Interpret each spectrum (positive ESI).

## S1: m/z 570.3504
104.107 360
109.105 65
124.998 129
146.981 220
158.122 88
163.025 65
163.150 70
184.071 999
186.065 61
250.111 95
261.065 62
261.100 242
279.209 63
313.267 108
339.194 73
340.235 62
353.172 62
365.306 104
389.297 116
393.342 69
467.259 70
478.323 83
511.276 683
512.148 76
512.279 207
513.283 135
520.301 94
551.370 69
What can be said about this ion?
Best ion formula, uncertain: C28H54NNaO7P+. Likely class: Glycerophospholipids. Confidence 0.74. Observed at 6.2 min.
Assigned peaks: m/z 104.107 C5H14NO+ | m/z 146.981 C2H5NaO4P+ | m/z 279.209 C21H27+ | m/z 353.172 C15H30O7P+ | m/z 365.306 C26H39N+• | m/z 478.323 C22H50NNaO6P+ (loss of C6H4O) | m/z 511.276 C25H45NaO7P+ (loss of C3H9N)

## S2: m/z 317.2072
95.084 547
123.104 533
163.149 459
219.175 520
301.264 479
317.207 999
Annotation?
Composition C18H30NaO3+; not identified further. Another ion of the same compound would help confirm this. Observed at 6.3 min.

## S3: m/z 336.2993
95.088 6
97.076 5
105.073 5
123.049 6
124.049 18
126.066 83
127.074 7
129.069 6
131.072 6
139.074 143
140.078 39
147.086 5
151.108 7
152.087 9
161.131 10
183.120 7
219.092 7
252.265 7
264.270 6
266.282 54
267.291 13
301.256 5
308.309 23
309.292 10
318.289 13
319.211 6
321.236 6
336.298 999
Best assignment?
Candidate ion formulas, none certain: C20H38N3O+, score 0.87. The first would be C20H37N3O as [M+H]+. Assuming C20H38N3O+: main product ions: 318.289 C20H36N3+, 266.282 C18H36N+, 161.131 C12H17+, 129.069 C10H9+, 126.066 C5H8N3O+. Observed at 6.3 min.

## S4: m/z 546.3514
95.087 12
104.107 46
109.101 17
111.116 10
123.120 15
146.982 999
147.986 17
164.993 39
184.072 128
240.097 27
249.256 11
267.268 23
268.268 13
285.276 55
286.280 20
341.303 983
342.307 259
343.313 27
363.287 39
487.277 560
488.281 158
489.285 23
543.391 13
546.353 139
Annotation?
Likely the lipid LPC 18:0 (C26H54NO7P, [M+Na]+). Confidence 0.76. Observed at 6.3 min.
Assigned peaks: m/z 104.107 C5H14NO+ | m/z 146.982 C2H5NaO4P+ | m/z 341.303 C21H41O3+ | m/z 487.277 C23H45NaO7P+ (loss of C3H9N) | m/z 546.353 C26H54NNaO7P+ (precursor)

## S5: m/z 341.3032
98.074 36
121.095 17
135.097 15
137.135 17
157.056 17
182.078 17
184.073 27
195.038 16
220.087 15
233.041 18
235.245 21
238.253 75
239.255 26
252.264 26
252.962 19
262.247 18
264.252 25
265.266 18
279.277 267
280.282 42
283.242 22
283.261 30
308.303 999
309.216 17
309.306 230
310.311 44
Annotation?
Best ion formula, uncertain: C21H41O3+. Possibly formed in the source. Some main peaks are unassigned, so the spectrum may be mixed. Observed at 6.3 min.

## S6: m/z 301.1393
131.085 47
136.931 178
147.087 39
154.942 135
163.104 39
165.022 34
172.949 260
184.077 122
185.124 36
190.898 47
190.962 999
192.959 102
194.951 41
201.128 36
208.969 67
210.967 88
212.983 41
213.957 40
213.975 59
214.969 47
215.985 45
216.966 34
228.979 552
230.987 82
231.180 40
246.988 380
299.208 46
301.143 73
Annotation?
Best ion formula, uncertain: C16H22NaO4+. Another ion of the same compound would help confirm this. Some main peaks are unassigned, so the spectrum may be mixed. Observed at 6.4 min.

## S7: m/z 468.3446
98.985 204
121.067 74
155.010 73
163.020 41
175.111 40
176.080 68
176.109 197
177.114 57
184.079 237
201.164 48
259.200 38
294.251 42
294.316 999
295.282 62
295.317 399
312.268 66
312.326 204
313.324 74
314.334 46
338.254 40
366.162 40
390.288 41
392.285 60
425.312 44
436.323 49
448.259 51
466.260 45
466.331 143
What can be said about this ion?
Composition C23H51NO6P+; not identified further. This scan alone may not settle the call. Confidence 0.93. Observed at 6.6 min.
Assigned peaks: m/z 155.010 C3H8O5P+ | m/z 294.316 C20H40N+ (loss of C3H11O6P) | m/z 312.326 C20H42NO+ (loss of C3H9O5P)

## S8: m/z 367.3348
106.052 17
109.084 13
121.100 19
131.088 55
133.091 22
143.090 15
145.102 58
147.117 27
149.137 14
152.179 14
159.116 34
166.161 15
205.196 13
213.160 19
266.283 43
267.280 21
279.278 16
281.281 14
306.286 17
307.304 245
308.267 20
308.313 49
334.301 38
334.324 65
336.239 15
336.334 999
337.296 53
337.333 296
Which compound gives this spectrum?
Best ion formula, uncertain: C27H43+. This scan alone may not settle the call. Some main peaks are unassigned, so the spectrum may be mixed. Observed at 6.6 min.

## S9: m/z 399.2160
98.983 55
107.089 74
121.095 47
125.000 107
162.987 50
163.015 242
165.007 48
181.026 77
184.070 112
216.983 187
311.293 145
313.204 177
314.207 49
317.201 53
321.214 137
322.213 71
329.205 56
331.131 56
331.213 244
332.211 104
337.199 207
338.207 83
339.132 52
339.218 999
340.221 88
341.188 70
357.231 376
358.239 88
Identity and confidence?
Best ion formula, uncertain: C19H36NaO5S+. This scan alone may not settle the call. Observed at 6.7 min.

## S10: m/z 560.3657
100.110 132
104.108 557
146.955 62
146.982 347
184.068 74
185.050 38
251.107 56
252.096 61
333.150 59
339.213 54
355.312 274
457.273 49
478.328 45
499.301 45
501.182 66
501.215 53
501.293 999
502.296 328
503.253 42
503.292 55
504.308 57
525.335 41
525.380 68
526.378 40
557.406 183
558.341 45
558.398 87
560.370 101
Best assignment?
A weak lead: LPC 19:0, C27H56NO7P, [M+Na]+. This scan alone may not settle the call. Confidence 0.55. Observed at 6.7 min.
Assigned peaks: m/z 146.982 C2H5NaO4P+ | m/z 252.096 C7H20NNaO5P+ | m/z 501.293 C24H47NaO7P+ (loss of C3H9N) | m/z 560.370 C27H56NNaO7P+ (precursor)

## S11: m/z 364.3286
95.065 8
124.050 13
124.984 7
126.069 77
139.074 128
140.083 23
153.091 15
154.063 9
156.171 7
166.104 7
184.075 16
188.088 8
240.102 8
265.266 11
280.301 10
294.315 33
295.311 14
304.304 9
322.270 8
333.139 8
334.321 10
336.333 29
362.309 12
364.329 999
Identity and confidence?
Precursor loses CO to 336.333. Fragments with one fitting formula: 124.050 C5H6N3O+. Observed at 6.8 min.

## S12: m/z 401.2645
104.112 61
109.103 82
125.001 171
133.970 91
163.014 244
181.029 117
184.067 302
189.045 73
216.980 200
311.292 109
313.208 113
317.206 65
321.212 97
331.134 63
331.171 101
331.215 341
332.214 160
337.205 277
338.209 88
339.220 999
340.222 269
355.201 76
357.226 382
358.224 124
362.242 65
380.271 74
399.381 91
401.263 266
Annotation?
Best ion formula, uncertain: C23H38NaO4+. This scan alone may not settle the call. Some main peaks are unassigned, so the spectrum may be mixed. Observed at 6.9 min.

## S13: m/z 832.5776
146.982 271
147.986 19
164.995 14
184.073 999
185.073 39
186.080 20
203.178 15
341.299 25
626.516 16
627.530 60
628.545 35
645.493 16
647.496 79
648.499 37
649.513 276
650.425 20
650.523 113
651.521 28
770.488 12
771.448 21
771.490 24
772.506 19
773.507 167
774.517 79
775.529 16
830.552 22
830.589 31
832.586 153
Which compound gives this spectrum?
Best ion formula, uncertain: C46H84NNaO8P+. Likely class: Glycerophospholipids. Confidence 0.61. Observed at 7.1 min.
Assigned peaks: m/z 773.507 C43H75NaO8P+ (loss of C3H9N) | m/z 832.586 C46H84NNaO8P+ (precursor)

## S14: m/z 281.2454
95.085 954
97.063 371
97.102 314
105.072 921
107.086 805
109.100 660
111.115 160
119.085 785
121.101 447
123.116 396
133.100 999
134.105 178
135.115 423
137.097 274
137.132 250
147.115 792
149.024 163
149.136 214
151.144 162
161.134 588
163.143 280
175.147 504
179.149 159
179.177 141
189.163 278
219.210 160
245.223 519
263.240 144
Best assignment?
Composition C18H33O2+; not identified further. This scan alone may not settle the call. Observed at 7.3 min.

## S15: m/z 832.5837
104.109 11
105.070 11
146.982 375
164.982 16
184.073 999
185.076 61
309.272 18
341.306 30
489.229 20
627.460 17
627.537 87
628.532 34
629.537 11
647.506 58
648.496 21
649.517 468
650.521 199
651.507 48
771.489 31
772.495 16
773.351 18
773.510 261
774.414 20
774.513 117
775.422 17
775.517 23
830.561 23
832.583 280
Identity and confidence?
Best ion formula, uncertain: C46H84NNaO8P+. Likely class: Glycerophospholipids. Confidence 0.61. Observed at 7.5 min.
Assigned peaks: m/z 146.982 C2H5NaO4P+ | m/z 773.510 C43H75NaO8P+ (loss of C3H9N) | m/z 832.583 C46H84NNaO8P+ (precursor)

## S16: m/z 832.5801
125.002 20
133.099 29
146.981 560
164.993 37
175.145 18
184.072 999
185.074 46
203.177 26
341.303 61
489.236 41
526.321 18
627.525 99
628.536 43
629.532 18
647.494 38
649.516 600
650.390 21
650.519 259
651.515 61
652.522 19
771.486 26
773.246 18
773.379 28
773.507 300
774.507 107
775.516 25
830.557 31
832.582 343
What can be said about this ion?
Best ion formula, uncertain: C46H84NNaO8P+. Likely class: Glycerophospholipids. Confidence 0.61. Observed at 8.1 min.
Assigned peaks: m/z 146.981 C2H5NaO4P+ | m/z 341.303 C21H41O3+ | m/z 489.236 C25H39NaO6P+ | m/z 628.536 C35H76NNaO4P+ | m/z 773.507 C43H75NaO8P+ (loss of C3H9N) | m/z 832.582 C46H84NNaO8P+ (precursor)

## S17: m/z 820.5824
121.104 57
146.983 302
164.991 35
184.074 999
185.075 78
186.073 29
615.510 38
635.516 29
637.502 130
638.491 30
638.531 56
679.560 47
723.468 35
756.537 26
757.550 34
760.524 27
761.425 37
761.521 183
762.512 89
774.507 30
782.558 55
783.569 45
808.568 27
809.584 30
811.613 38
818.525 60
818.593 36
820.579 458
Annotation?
Best ion formula, uncertain: C47H83NO8P+. Observed at 8.4 min.
Assigned peaks: m/z 146.983 C4H4O4P+ | m/z 184.074 C5H15NO4P+ | m/z 820.579 C47H83NO8P+ (precursor)

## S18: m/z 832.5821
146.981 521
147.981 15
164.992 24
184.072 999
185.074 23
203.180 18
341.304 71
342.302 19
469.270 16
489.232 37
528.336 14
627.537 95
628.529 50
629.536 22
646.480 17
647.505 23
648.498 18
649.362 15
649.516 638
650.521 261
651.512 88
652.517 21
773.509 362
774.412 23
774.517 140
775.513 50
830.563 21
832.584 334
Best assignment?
Best ion formula, uncertain: C46H84NNaO8P+. Likely class: Glycerophospholipids. Confidence 0.61. Observed at 8.6 min.
Assigned peaks: m/z 146.981 C2H5NaO4P+ | m/z 184.072 C10H11NNaO+ | m/z 341.304 C21H41O3+ | m/z 628.529 C40H70NO4+ | m/z 773.509 C43H75NaO8P+ (loss of C3H9N) | m/z 774.517 C43H76NaO8P+• | m/z 832.584 C46H84NNaO8P+ (precursor)

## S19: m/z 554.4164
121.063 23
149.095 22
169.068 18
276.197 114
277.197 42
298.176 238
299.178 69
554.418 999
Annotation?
Ion C33H57NNaO4+, likely [M+Na]+ of C33H57NO4; structure open. Another ion of the same compound would help confirm this. Confidence 0.85. Observed at 8.7 min.
Assigned peaks: m/z 298.176 C17H25NNaO2+ | m/z 554.418 C33H57NNaO4+ (precursor)

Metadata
Source given for the study: animalia
Acquired on: maXis
Preparation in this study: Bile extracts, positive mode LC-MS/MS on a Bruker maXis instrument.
Method: positive mode LC-MS/MS, maXis
Material: bile
Study: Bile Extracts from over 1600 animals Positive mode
